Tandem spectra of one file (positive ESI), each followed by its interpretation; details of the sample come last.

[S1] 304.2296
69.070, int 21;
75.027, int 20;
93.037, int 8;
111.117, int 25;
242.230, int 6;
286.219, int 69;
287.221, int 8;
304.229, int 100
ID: Neutral losses: H2O to 286.219. Formula candidates: C16H34NO2S+ (score 0.58, explains 71%). If right, neutral C16H33NO2S, [M+H]+. Assuming C16H34NO2S+: fragment formulas: 286.219 C16H32NOS+, 111.117 C8H15+, 93.037 C3H9OS+, 75.027 C3H7S+, 69.070 C5H9+. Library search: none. Eluted at 11.7 min.

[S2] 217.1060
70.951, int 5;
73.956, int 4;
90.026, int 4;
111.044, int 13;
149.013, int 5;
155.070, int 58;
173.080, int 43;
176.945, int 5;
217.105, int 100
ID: Formula candidates: C10H17O5+ (score 0.60, explains 62%). If right, neutral C10H16O5, [M+H]+. Assuming C10H17O5+: fragment formulas: 173.080 C8H13O4+, 155.070 C8H11O3+, 111.044 C6H7O2+. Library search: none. Eluted at 11.7 min.

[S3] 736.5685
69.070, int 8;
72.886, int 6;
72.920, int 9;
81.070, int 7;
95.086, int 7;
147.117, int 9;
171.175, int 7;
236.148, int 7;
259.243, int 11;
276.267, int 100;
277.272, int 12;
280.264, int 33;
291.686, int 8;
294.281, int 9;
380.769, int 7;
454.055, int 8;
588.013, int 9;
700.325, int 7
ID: Best ion formula, uncertain: C43H78NO8+. Confidence 0.77. Eluted at 11.8 min.
Peaks:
- 280.264 = C18H34NO+
- 276.267 = C19H34N+
- 259.243 = C19H31+
- 236.148 = C10H22NO5+
- 171.175 = C11H23O+
- 147.117 = C11H15+
- 95.086 = C7H11+
- 81.070 = C6H9+
- 69.070 = C5H9+

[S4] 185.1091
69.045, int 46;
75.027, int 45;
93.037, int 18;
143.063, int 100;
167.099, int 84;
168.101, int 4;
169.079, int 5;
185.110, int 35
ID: Neutral losses: H2O to 167.099, C3H6 to 143.063. Formula: undetermined. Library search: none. Eluted at 11.8 min.

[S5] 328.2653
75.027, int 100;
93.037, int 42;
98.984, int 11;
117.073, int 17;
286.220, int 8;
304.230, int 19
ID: Formula candidates: C19H38NOS+ (score 0.16, explains 57%). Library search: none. Eluted at 11.8 min.

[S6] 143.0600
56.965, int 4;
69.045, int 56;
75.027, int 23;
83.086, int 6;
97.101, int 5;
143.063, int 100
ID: By mass alone: 69.045 C3H5N2+. Formula: undetermined. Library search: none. Eluted at 11.8 min.

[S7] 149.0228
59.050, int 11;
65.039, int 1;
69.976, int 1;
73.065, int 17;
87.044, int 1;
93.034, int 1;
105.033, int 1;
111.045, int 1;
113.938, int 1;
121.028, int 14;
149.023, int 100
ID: Ion formula C8H5O3+; adduct and structure open. Eluted at 11.9 min.

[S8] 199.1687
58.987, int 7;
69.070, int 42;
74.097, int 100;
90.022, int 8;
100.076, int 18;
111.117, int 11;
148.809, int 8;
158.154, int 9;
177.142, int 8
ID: Best ion formula, uncertain: C12H23O2+. The call may need more than this one scan. Much of the strong signal is not assigned to this ion. Eluted at 11.9 min.

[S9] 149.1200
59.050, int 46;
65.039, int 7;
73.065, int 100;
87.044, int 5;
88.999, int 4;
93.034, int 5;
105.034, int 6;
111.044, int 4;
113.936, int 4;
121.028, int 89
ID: Formula: undetermined. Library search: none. Eluted at 11.9 min.

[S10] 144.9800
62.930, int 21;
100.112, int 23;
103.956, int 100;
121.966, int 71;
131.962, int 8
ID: Likely inorganic or metal-containing ion. Confidence 0.80. Eluted at 12.1 min.

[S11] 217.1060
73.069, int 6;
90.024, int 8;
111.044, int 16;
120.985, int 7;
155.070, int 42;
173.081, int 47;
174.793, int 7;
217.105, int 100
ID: By mass alone: 111.044 C6H7O2+. Formula candidates: C10H17O5+ (score 0.41, explains 62%). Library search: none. Eluted at 12.1 min.

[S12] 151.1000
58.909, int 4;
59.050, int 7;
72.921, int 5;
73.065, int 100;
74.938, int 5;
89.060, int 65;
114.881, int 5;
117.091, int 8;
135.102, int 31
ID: Formula: undetermined. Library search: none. Eluted at 12.1 min.

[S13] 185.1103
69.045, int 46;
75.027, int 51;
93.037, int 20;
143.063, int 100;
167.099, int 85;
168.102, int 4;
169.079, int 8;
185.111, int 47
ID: Neutral losses: H2O to 167.099, C3H6 to 143.063. By mass alone: 69.045 C3H5N2+. Formula: undetermined. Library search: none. Eluted at 12.1 min.

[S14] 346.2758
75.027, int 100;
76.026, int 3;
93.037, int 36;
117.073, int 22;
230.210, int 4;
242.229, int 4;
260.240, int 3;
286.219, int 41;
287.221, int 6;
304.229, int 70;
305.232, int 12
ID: Neutral losses: C3H6 to 304.229. Formula candidates: C19H40NO2S+ (score 0.18, explains 79%). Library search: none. Eluted at 12.2 min.

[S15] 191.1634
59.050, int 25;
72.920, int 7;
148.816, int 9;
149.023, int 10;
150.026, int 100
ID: Best ion formula, uncertain: C10H23O3+. The call may need more than this one scan. Much of the strong signal is not assigned to this ion. Eluted at 12.2 min.

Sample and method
Listed for the study as a whole: Bacteria, Fungi
Instrument: Q Exactive Plus
Setting: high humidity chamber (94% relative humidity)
Material: building material coupon swab
Study: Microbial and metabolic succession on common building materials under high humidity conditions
